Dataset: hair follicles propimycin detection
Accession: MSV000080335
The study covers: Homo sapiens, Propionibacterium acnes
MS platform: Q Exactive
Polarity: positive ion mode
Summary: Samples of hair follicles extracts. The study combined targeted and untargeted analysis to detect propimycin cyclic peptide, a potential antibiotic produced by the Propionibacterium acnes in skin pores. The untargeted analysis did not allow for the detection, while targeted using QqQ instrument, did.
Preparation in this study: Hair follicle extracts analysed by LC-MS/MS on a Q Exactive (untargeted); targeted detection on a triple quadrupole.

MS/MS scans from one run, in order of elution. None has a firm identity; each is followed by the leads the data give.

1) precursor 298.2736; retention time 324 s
282.2787 14 | 281.2663 26 | 280.2630 100 [C18H34NO+ loss of H2O] | 262.2525 7 [C18H32N+ loss of 2 H2O] | 250.2527 9 [C17H32N+ loss of CH4O2] | 165.0757 10 | 147.0651 13 | 136.0840 5 | 135.0804 57 [C9H11O+] | 129.0545 29 | 119.0854 6 [C9H11+] | 111.0441 14 [C6H7O2+] | 109.1012 8 [C8H13+] | 107.0855 32 [C8H11+] | 103.0391 6 | 95.0855 13 [C7H11+] | 93.0698 6 [C7H9+] | 87.0442 6 [C4H7O2+] | 85.0285 11 [C4H5O2+] | 83.0856 7 [C6H11+] | 83.0492 15 [C5H7O+] | 81.0700 13 [C6H9+]
-> A weak lead: SPB 18:2;O2, C18H35NO2, [M+H]+. Confidence 0.69.

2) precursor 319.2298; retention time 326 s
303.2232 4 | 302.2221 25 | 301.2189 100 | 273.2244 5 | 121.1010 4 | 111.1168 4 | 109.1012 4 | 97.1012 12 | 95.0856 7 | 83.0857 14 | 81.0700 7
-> Ranked ion formulas (unconfirmed): C17H35O3S+ (86% of fragment height). The first would be C17H34O3S as [M+H]+. Assuming C17H35O3S+: fragment formulas: 301.2189 C17H33O2S+, 273.2244 C16H33OS+, 111.1168 C8H15+, 109.1012 C8H13+, 97.1012 C7H13+, 95.0856 C7H11+, 83.0857 C6H11+, 81.0700 C6H9+. Losses from the precursor: H2O to 301.2189.

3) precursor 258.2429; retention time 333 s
258.2468 34 | 242.2200 21 | 241.2161 100 [C15H29O2+ loss of NH3] | 241.1939 6 | 240.2320 22 [C15H30NO+ loss of H2O] | 207.1777 13 | 189.1639 10 | 179.1818 7 | 135.0821 6 | 123.1169 11 | 109.1013 22 [C8H13+] | 107.0862 5 [C8H11+] | 97.1012 10 [C7H13+] | 95.0855 22 [C7H11+] | 85.1013 10 [C6H13+] | 83.0865 9 [C6H11+] | 81.0701 15 [C6H9+] | 76.0760 95 [C3H10NO+]
-> [M+H]+ of C15H31NO2; a weak lead is NAE 13:0, CCCCCCCCCCCCC(=O)NCCO or something close to it. Confidence 0.51.
Possible structures for C15H31NO2 [M+H]+ (probability): NAE 13:0, CCCCCCCCCCCCC(=O)NCCO 28%; N-(3-hydroxypropyl)dodecanamide, CCCCCCCCCCCC(=O)NCCCO 6%; none of these 66%

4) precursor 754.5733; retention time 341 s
614.5591 37 | 613.5555 60 [C41H73O3+] | 438.2053 16 | 437.1928 26 | 392.2918 32 [C20H43NO4P+] | 364.2926 27 | 363.2893 100 [C23H39O3+] | 339.2894 32 [C21H39O3+] | 337.2736 46 [C21H37O3+] | 184.0734 46 [C5H15NO4P+] | 146.9823 18 | 135.1185 17 | 121.1012 23 | 109.1011 26 [C8H13+] | 107.0856 21 [C8H11+] | 97.1021 16 [C7H13+] | 95.0855 50 [C7H11+] | 93.0699 27 [C7H9+] | 85.1013 47 [C6H13+] | 83.0856 18 [C6H11+] | 81.0700 46 [C6H9+] | 79.0544 21 [C6H7+]
-> Tentative composition C43H81NO7P+. Class: Glycerophospholipids. Confidence 0.90.

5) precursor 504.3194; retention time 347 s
458.1738 4 | 440.1567 9 | 437.1950 7 | 435.1480 6 | 417.1476 5 | 408.3405 28 | 407.3370 97 [C22H47O6+ loss of H3NO3S] | 397.1198 4 | 365.3052 9 | 257.2479 8 [C16H33O2+] | 239.1489 27 [C10H23O6+] | 177.1121 12 [C8H17O4+] | 151.0986 4 | 134.0894 6 | 133.0859 56 [C6H13O3+] | 119.0855 25 [C9H11+] | 97.1022 4 [C7H13+] | 89.0598 100 [C4H9O2+] | 85.1013 18 [C6H13+]
-> [M+NH4]+ of C22H46O9S; probably C12-alkyl-5-ethoxy-sulfate, CCCCCCCCCCCCOCCOCCOCCOCCOCCOS(=O)(=O)O or a near isomer. Confidence 0.72.
Possible structures for C22H46O9S [M+NH4]+ (probability): C12-alkyl-5-ethoxy-sulfate, CCCCCCCCCCCCOCCOCCOCCOCCOCCOS(=O)(=O)O 72%; none of these 28%

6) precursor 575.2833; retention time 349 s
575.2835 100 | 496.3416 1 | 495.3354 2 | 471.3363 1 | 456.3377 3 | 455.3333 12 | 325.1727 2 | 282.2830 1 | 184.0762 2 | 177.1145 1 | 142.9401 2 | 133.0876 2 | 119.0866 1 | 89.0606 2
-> Fragments with one fitting formula: 119.0866 C9H11+, 89.0606 C4H9O2+.

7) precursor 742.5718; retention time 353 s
742.5721 20 [C42H81NO7P+ (precursor)] | 684.5020 17 | 683.4991 34 [C39H72O7P+ loss of C3H9N] | 559.5054 4 [C37H67O3+] | 538.5266 5 | 537.5245 10 [C35H69O3+] | 184.0734 100 [C5H15NO4P+] | 146.9818 35 | 125.0000 4 [C2H6O4P+] | 86.0965 35 [C5H12N+] | 85.1013 15 [C6H13+]
-> Probably PC O-34:3, C42H80NO7P, as [M+H]+. Confidence 0.75.

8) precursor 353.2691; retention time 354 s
353.2686 20 [C21H37O4+ (precursor)] | 313.1744 8 | 279.2310 10 [C18H31O2+ loss of C3H6O2] | 277.1795 23 | 222.1207 12 | 221.1174 100 | 203.1064 11 | 195.1226 13 | 175.1118 18 [C12H15O+] | 149.1326 11 [C11H17+] | 144.0630 10 | 133.1012 18 [C10H13+] | 133.0861 10 | 121.1011 9 | 113.0961 24 [C7H13O+] | 109.1013 11 [C8H13+] | 95.0856 21 [C7H11+] | 93.0699 8 [C7H9+] | 89.0598 21 | 85.1013 23 [C6H13+] | 85.0285 78 [C4H5O2+] | 81.0701 19 [C6H9+]
-> Ion formula C21H37O4+; adduct and structure open. This scan alone may not settle the call. Confidence 0.94.

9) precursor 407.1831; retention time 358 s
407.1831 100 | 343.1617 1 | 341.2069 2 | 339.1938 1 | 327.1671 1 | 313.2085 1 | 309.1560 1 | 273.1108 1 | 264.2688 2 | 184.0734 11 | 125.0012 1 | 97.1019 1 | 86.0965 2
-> Fragments with one fitting formula: 97.1019 C7H13+, 86.0965 C5H12N+.

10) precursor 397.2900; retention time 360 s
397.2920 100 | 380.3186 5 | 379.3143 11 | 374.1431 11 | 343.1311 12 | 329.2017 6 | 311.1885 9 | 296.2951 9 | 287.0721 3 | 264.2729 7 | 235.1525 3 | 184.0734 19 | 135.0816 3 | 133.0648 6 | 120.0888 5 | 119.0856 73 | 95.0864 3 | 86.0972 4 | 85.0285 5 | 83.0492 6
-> Fragments with one fitting formula: 119.0856 C9H11+, 86.0972 C5H12N+, 85.0285 C4H5O2+.

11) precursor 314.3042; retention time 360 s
314.3038 9 [C19H40NO2+ (precursor)] | 298.3057 4 | 297.2975 27 | 296.2942 100 [C19H38NO+ loss of H2O] | 278.2838 9 [C19H36N+ loss of 2 H2O] | 266.2838 13 [C18H36N+ loss of CH4O2] | 106.0863 4 [C4H12NO2+] | 97.1012 4 [C7H13+] | 95.0855 8 [C7H11+] | 88.0757 5 [C4H10NO+] | 83.0856 5 [C6H11+] | 81.0700 7 [C6H9+]
-> Tentative composition C19H40NO2+. This scan alone may not settle the call. Confidence 0.86.

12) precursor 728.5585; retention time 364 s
589.5546 17 [C39H73O3+] | 393.3029 8 | 392.2922 36 | 390.2769 18 | 340.2930 16 | 339.2895 88 [C21H39O3+] | 338.2766 24 | 337.2734 100 [C21H37O3+] | 294.3150 20 [C20H40N+] | 135.1168 13 [C10H15+] | 123.1168 10 | 121.1012 18 | 111.1169 8 [C8H15+] | 109.1012 20 [C8H13+] | 107.0856 11 [C8H11+] | 97.1012 22 [C7H13+] | 97.0649 8 [C6H9O+] | 95.0855 38 [C7H11+] | 93.0700 16 [C7H9+] | 83.0857 25 [C6H11+] | 81.0700 33 [C6H9+] | 79.0545 8 [C6H7+]
-> C41H79NO7P+; most likely C41H78NO7P as [M+H]+. No structure assigned. Class: Glycerophospholipids. Confidence 0.95.

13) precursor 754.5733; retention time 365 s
614.5587 34 | 613.5563 48 [C41H73O3+] | 418.3073 14 [C22H45NO4P+] | 392.2916 27 [C20H43NO4P+] | 364.2945 25 | 363.2895 100 [C23H39O3+] | 339.2899 29 [C21H39O3+] | 337.2733 44 [C21H37O3+] | 294.3151 17 [C20H40N+] | 184.0733 48 [C5H15NO4P+] | 146.9817 30 | 121.1014 19 | 109.1013 23 [C8H13+] | 107.0854 22 [C8H11+] | 97.1012 17 [C7H13+] | 95.0855 46 [C7H11+] | 93.0700 25 [C7H9+] | 86.0965 21 [C5H12N+] | 85.1013 44 [C6H13+] | 83.0856 19 [C6H11+] | 81.0700 43 [C6H9+] | 79.0544 16 [C6H7+]
-> Tentative composition C43H81NO7P+. Class: Glycerophospholipids. Confidence 0.90.

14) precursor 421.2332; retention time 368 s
421.2332 100 [C18H39NaO7P+ (precursor)] | 400.1487 3 | 399.1382 19 | 355.1490 5 | 349.0971 2 | 322.1472 5 | 321.1433 31 [C12H27NaO6P+] | 221.0550 12 [C6H15NaO5P+] | 203.0441 6 [C6H13NaO4P+] | 146.9818 35 [C2H5NaO4P+] | 141.0902 2 [C8H13O2+] | 86.0973 2 | 85.0284 3 [C4H5O2+]
-> [M+Na]+ of C18H39O7P; best candidate, uncertain: Tri(butoxyethyl)phosphate, CCCCOCCOP(=O)(OCCOCCCC)OCCOCCCC. Class: Organic phosphoric acids and derivatives. Confidence 0.60.
Possible structures for C18H39O7P [M+Na]+ (probability): Tri(butoxyethyl)phosphate, CCCCOCCOP(=O)(OCCOCCCC)OCCOCCCC 66%; none of these 34%

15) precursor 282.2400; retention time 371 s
282.2425 100 [C17H32NO2+ (precursor)] | 263.2367 11 | 245.2264 13 | 237.2213 14 [C16H29O+ loss of CH3NO] | 191.1793 41 [C14H23+ loss of C3H9NO2] | 149.1325 22 [C11H17+] | 135.1167 51 [C10H15+] | 127.1117 13 [C8H15O+] | 123.1167 18 | 121.1011 79 | 111.1168 17 [C8H15+] | 111.0805 12 [C7H11O+] | 109.1012 53 [C8H13+] | 107.0856 30 [C8H11+] | 97.1012 35 [C7H13+] | 97.0648 19 [C6H9O+] | 95.0856 51 [C7H11+] | 93.0699 31 [C7H9+] | 83.0856 41 [C6H11+] | 81.0700 40 [C6H9+] | 79.0543 16 [C6H7+] | 75.0636 28
-> Tentative composition C17H32NO2+. Confidence 0.70.

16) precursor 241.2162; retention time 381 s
241.2160 11 [C15H29O2+ (precursor)] | 209.1900 50 [C14H25O+ loss of CH4O] | 192.1827 19 | 191.1794 100 [C14H23+ loss of CH6O2] | 149.1325 26 | 139.1117 12 [C9H15O+] | 135.1167 69 | 125.0961 12 [C8H13O+] | 123.1167 14 | 121.1011 56 | 111.1168 27 [C8H15+] | 111.0805 17 [C7H11O+] | 109.1012 47 [C8H13+] | 107.0855 33 [C8H11+] | 97.1012 42 [C7H13+] | 97.0648 25 [C6H9O+] | 95.0855 49 [C7H11+] | 93.0699 29 [C7H9+] | 85.1013 11 [C6H13+] | 83.0856 45 [C6H11+] | 81.0700 37 [C6H9+] | 79.0544 11 [C6H7+]
-> C15H29O2+; most likely C15H28O2 as [M+H]+. No structure assigned. Class: Fatty Acyls. Confidence 0.91.

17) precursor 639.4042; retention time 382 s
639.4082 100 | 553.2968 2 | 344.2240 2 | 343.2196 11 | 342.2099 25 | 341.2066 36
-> Ion formula C33H60NaO10+; adduct and structure open. Another ion of the same compound would help confirm this.

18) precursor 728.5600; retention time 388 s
589.5551 21 [C39H73O3+] | 392.2922 36 | 390.2770 18 | 340.2928 15 | 339.2894 93 [C21H39O3+] | 338.2769 28 | 337.2733 100 [C21H37O3+] | 307.2995 9 [C21H39O+] | 294.3148 15 [C20H40N+] | 135.1168 14 [C10H15+] | 123.1167 9 | 121.1011 17 | 111.1168 8 [C8H15+] | 109.1012 21 [C8H13+] | 107.0856 11 [C8H11+] | 97.1012 22 [C7H13+] | 97.0648 9 [C6H9O+] | 95.0855 35 [C7H11+] | 93.0699 14 [C7H9+] | 83.0856 24 [C6H11+] | 81.0700 35 [C6H9+] | 79.0544 9 [C6H7+]
-> C41H79NO7P+; most likely C41H78NO7P as [M+H]+. No structure assigned. Class: Glycerophospholipids. Confidence 0.95.

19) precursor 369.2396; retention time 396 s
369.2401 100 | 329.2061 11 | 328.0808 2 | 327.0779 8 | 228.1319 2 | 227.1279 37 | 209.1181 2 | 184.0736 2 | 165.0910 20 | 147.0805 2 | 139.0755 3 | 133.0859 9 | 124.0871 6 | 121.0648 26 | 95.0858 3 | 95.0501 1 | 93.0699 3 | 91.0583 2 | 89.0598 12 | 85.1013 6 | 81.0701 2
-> Ranked ion formulas (unconfirmed): C19H33N2O5+ (81% of fragment height). Fragments with one fitting formula: 95.0858 C7H11+, 93.0699 C7H9+, 89.0598 C4H9O2+, 85.1013 C6H13+, 81.0701 C6H9+.

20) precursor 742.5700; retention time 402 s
742.5723 21 [C42H81NO7P+ (precursor)] | 684.5020 20 | 683.4984 37 [C39H72O7P+ loss of C3H9N] | 559.5056 4 [C37H67O3+] | 538.5267 5 | 537.5241 12 [C35H69O3+] | 184.0733 100 [C5H15NO4P+] | 146.9817 38 | 86.0965 39 [C5H12N+] | 85.1013 20 [C6H13+]
-> Probably PC O-34:3, C42H80NO7P, as [M+H]+. Confidence 0.75.

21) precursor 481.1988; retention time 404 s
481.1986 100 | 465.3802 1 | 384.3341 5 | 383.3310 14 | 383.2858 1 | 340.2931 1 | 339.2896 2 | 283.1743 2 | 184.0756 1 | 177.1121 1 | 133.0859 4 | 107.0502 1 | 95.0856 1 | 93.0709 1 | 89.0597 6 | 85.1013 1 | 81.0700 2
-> Fragments with one fitting formula: 95.0856 C7H11+, 89.0597 C4H9O2+, 85.1013 C6H13+, 81.0700 C6H9+.

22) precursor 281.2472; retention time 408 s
263.2368 15 [C18H31O+ loss of H2O] | 245.2262 15 [C18H29+ loss of 2 H2O] | 242.2478 100 | 161.1325 6 | 155.1432 9 [C10H19O+] | 149.1325 9 [C11H17+] | 147.1167 7 [C11H15+] | 137.1324 8 [C10H17+] | 135.1167 9 [C10H15+] | 133.1011 8 [C10H13+] | 123.1168 18 | 121.1011 10 | 119.0856 7 [C9H11+] | 111.1169 8 [C8H15+] | 109.1012 31 [C8H13+] | 107.0856 11 [C8H11+] | 97.1012 25 [C7H13+] | 95.0855 57 [C7H11+] | 93.0699 9 [C7H9+] | 85.1012 14 [C6H13+] | 83.0856 27 [C6H11+] | 81.0700 49 [C6H9+]
-> Ion formula C18H33O2+; adduct and structure open. Class: Fatty Acyls. Confidence 1.00.
